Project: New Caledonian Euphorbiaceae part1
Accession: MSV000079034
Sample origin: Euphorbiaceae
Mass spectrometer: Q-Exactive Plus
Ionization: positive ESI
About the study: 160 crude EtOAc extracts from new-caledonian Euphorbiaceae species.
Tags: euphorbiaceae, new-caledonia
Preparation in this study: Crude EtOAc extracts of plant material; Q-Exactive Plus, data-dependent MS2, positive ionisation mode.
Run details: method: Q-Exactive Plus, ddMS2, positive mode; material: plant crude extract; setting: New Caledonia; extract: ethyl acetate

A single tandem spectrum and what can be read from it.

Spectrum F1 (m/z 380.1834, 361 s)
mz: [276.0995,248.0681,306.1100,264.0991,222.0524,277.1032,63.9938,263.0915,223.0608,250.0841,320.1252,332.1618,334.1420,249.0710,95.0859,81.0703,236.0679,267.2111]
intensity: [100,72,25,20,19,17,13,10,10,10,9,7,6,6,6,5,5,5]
Fragments with one fitting formula: 95.0859 C7H11+, 81.0703 C6H9+.
